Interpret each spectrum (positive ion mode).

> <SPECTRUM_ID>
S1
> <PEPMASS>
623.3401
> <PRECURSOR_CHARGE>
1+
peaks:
81.070 281 = C6H9+
95.086 253 = C7H11+
107.086 268 = C8H11+
109.101 250 = C8H13+
125.096 357 = C8H13O+
209.115 441 = C10H18NaO3+
211.094 285 = C9H16NaO4+
227.128 257 = C12H19O4+
435.235 292 = C22H36NaO7+
623.340 999 = precursor
END
Likely formula C31H52O11 ([M+Na]+, ion C31H52NaO11+). Elutes at 303 s.

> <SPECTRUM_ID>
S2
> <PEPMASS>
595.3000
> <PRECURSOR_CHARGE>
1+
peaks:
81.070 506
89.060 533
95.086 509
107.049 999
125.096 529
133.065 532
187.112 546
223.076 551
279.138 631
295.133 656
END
Small ions: 95.086 C7H11+, 89.060 C4H9O2+, 81.070 C6H9+. Commonly read as 89.060 (polyethylene glycol unit), though other structures fit. No formula scored well. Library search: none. Elutes at 306 s.

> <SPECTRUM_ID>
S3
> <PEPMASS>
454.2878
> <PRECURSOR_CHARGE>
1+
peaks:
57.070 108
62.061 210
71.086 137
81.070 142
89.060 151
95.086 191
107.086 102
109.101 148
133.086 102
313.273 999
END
Small ions: 109.101 C8H13+, 107.086 C8H11+, 95.086 C7H11+, 89.060 C4H9O2+, 81.070 C6H9+, 71.086 C5H11+, 62.061 C2H8NO+, 57.070 C4H9+. Commonly read as 89.060 (polyethylene glycol unit), though other structures fit. No formula scored well. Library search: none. Elutes at 307 s.

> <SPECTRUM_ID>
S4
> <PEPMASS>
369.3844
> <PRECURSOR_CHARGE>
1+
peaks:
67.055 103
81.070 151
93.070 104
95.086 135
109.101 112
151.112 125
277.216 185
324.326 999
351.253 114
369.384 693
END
Precursor loses C2H7N to 324.326. Small ions: 109.101 C8H13+, 95.086 C7H11+, 93.070 C7H9+, 81.070 C6H9+, 67.055 C5H7+. Ranked ion formulas (unconfirmed): C23H49N2O+ 0.31. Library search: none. Elutes at 307 s.

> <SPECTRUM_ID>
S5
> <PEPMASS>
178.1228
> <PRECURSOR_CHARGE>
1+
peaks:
58.066 180 = C3H8N+
59.073 20
91.054 118 = C7H7+ (C4H9NO lost)
105.034 93 = C7H5O+ (C4H11N lost)
117.070 39 = C9H9+ (C2H7NO lost)
119.049 502 = C8H7O+ (C3H9N lost)
147.044 28
149.023 115
150.027 29
178.123 999 = precursor
END
Likely formula C11H16NO ([M]+, ion C11H16NO+). Elutes at 307 s.
Possible structures for C11H16NO [M]+ (probability): (2-formylphenyl)methyl-trimethylazanium, C[N+](C)(C)Cc1ccccc1C=O, p=30%; (3-formylphenyl)methyl-trimethylazanium, C[N+](C)(C)Cc1cccc(C=O)c1, p=25%; trimethyl(phenacyl)azanium, C[N+](C)(C)CC(=O)c1ccccc1, p=9%; something else, p=36%

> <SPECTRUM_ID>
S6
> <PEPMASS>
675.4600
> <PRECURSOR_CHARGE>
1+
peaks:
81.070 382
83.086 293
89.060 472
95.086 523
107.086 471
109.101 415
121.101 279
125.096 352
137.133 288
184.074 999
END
Small ions: 137.133 C10H17+, 121.101 C9H13+, 109.101 C8H13+, 107.086 C8H11+, 95.086 C7H11+, 89.060 C4H9O2+, 83.086 C6H11+, 81.070 C6H9+. Commonly read as 89.060 (polyethylene glycol unit), though other structures fit. Ranked ion formulas (unconfirmed): C36H68O9P+ 0.38. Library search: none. Elutes at 308 s.

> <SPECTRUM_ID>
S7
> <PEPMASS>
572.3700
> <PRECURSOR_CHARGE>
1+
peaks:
59.050 223 = C3H7O+
71.086 144 = C5H11+
85.101 144 = C6H13+
89.060 999
93.070 131 = C7H9+
95.086 134 = C7H11+
109.101 263 = C8H13+
125.096 162 = C8H13O+
133.086 557
177.113 150
END
Tentative composition C30H55NO7P+. A better scan would help confirm this. Elutes at 308 s.

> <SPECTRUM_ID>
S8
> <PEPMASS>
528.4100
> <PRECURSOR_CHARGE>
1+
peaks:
57.070 150 = C4H9+
71.086 192 = C5H11+
83.086 45 = C6H11+
85.101 210 = C6H13+
87.044 57 = C4H7O2+
89.060 999 = C4H9O2+
133.086 590 = C6H13O3+
177.112 165 = C8H17O4+
371.228 80 = C16H35O9+
447.347 46
END
[M+NH4]+ of C26H54O9; a weak lead is CCCCCCCCCCOCCOCCOCCOCCOCCOCCOCCOCCO or something close to it. Elutes at 310 s.
Possible structures for C26H54O9 [M+NH4]+ (probability): CCCCCCCCCCOCCOCCOCCOCCOCCOCCOCCOCCO, p=70%; something else, p=30%

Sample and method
Sample origin: Homo sapiens
Mass spectrometer: Q Exactive
Material: vagina
Clinical group: healthy
Extract: ethanol-water (9:1)
Method: C18 positive ESI, Q Exactive
Project: Amerindians UrbanizationGradient
Repository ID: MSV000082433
